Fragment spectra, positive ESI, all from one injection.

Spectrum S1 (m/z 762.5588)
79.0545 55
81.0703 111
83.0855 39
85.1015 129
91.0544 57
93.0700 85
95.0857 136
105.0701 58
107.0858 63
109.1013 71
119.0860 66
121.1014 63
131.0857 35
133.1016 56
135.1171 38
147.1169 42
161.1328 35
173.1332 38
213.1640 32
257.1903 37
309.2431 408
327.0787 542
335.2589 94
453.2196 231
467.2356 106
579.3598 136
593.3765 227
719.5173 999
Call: Fragments with one fitting formula: 133.1016 C10H13+, 121.1014 C9H13+, 119.0860 C9H11+, 109.1013 C8H13+, 107.0858 C8H11+, 105.0701 C8H9+, 95.0857 C7H11+, 93.0700 C7H9+, 91.0544 C7H7+, 85.1015 C6H13+, 81.0703 C6H9+, 79.0545 C6H7+. No formula scored well. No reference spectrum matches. Eluted at 11.7 min.

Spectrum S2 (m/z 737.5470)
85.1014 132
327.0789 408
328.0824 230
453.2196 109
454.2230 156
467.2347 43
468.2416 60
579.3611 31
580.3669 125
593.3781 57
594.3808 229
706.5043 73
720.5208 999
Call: Precursor loses NH3 to 720.5208. Fragments with one fitting formula: 85.1014 C6H13+. No formula scored well. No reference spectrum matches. Eluted at 12.0 min.

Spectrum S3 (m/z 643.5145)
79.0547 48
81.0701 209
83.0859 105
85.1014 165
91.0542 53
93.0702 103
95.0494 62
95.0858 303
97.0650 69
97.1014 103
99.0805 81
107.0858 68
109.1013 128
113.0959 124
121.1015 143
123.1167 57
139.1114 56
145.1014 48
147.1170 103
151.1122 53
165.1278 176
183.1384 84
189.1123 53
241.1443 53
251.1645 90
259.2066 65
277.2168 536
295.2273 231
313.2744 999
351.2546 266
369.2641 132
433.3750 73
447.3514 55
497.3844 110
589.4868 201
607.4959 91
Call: Candidate ion formulas, none certain: C37H71O8+ 0.71. Top candidate: [M+H]+ of C37H70O8. If C37H71O8+: fragment formulas: 607.4959 C37H67O6+, 497.3844 C29H53O6+, 369.2641 C21H37O5+, 351.2546 C21H35O4+, 313.2744 C19H37O3+, 295.2273 C18H31O3+, 277.2168 C18H29O2+, 259.2066 C18H27O+, 251.1645 C15H23O3+, 241.1443 C13H21O4+, 189.1123 C9H17O4+, 183.1384 C11H19O2+, 165.1278 C11H17O+, 151.1122 C10H15O+, 147.1170 C11H15+, 145.1014 C11H13+, 139.1114 C9H15O+, 123.1167 C9H15+, 121.1015 C9H13+, 113.0959 C7H13O+, 109.1013 C8H13+, 107.0858 C8H11+, 99.0805 C6H11O+, 97.1014 C7H13+, 97.0650 C6H9O+, 95.0858 C7H11+, 95.0494 C6H7O+, 93.0702 C7H9+, 91.0542 C7H7+, 85.1014 C6H13+, 83.0859 C6H11+, 81.0701 C6H9+, 79.0547 C6H7+. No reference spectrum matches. Eluted at 12.7 min.

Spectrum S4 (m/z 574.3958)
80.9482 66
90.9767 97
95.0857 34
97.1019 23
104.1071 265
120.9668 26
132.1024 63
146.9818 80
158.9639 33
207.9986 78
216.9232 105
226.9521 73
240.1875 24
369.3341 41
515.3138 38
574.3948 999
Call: Fragments with one fitting formula: 132.1024 C6H14NO2+, 104.1071 C5H14NO+, 95.0857 C7H11+. No formula scored well. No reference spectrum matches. Eluted at 13.1 min.

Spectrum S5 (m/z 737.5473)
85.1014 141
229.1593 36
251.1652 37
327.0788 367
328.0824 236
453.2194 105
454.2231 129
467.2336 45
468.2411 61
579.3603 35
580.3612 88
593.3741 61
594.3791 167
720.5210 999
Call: Precursor loses NH3 to 720.5210. Fragments with one fitting formula: 85.1014 C6H13+. No formula scored well. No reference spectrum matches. Eluted at 13.0 min.

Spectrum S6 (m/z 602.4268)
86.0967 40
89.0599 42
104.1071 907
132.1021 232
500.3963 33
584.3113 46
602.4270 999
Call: Fragments with one fitting formula: 132.1021 C6H14NO2+, 104.1071 C5H14NO+. Candidate ion formulas, none certain: C32H60NO9+ 0.71. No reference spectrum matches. Eluted at 10.8 min.

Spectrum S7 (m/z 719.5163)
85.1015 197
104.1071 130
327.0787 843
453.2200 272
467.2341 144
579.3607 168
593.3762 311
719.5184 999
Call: Likely formula C46H71O4P ([M+H]+, ion C46H72O4P+). Estimated probability 0.71. Eluted at 12.0 min.
Peak assignments: 719.5184 C46H72O4P+ (precursor); 593.3762 C37H54O4P+; 579.3607 C36H52O4P+; 467.2341 C28H36O4P+; 453.2200 C27H34O4P+; 327.0787 C18H16O4P+; 85.1015 C6H13+

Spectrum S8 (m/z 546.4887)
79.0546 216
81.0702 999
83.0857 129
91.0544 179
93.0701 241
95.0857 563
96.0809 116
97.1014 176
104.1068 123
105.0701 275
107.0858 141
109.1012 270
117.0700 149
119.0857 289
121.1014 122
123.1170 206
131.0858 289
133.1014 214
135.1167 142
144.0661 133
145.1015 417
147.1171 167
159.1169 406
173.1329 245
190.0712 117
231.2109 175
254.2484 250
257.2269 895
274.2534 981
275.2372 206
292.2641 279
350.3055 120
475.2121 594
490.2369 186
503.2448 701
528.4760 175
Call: Ion formula C35H64NO3+; adduct and structure open. Estimated probability 0.97. Eluted at 12.0 min.
Peak assignments: 350.3055 C22H40NO2+; 292.2641 C19H34NO+; 275.2372 C19H31O+; 274.2534 C19H32N+; 257.2269 C19H29+; 254.2484 C16H32NO+; 231.2109 C17H27+; 173.1329 C13H17+; 159.1169 C12H15+; 147.1171 C11H15+; 145.1015 C11H13+; 144.0661 C6H10NO3+; 135.1167 C10H15+; 133.1014 C10H13+; 131.0858 C10H11+; 123.1170 C9H15+; 121.1014 C9H13+; 119.0857 C9H11+; 117.0700 C9H9+; 109.1012 C8H13+; 107.0858 C8H11+; 105.0701 C8H9+; 104.1068 C5H14NO+; 97.1014 C7H13+; 96.0809 C6H10N+; 95.0857 C7H11+; 93.0701 C7H9+; 91.0544 C7H7+; 83.0857 C6H11+; 81.0702 C6H9+; 79.0546 C6H7+

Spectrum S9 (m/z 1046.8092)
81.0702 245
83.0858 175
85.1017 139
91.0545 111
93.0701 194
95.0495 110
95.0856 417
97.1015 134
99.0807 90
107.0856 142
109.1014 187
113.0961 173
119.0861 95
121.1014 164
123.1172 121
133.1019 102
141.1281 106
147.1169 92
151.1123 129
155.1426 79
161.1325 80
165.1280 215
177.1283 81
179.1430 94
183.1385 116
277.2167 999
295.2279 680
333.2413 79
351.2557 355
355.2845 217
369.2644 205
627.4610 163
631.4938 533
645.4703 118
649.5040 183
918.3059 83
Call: Fragments with one fitting formula: 165.1280 C11H17O+, 161.1325 C12H17+, 151.1123 C10H15O+, 147.1169 C11H15+, 141.1281 C9H17O+, 133.1019 C10H13+, 123.1172 C9H15+, 121.1014 C9H13+, 119.0861 C9H11+, 113.0961 C7H13O+, 109.1014 C8H13+, 107.0856 C8H11+, 99.0807 C6H11O+, 97.1015 C7H13+, 95.0856 C7H11+, 95.0495 C6H7O+, 93.0701 C7H9+, 91.0545 C7H7+, 85.1017 C6H13+, 83.0858 C6H11+, 81.0702 C6H9+. No formula scored well. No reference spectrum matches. Eluted at 12.7 min.

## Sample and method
Source given for the study: environmental samples
Acquired on: Q Exactive
Material: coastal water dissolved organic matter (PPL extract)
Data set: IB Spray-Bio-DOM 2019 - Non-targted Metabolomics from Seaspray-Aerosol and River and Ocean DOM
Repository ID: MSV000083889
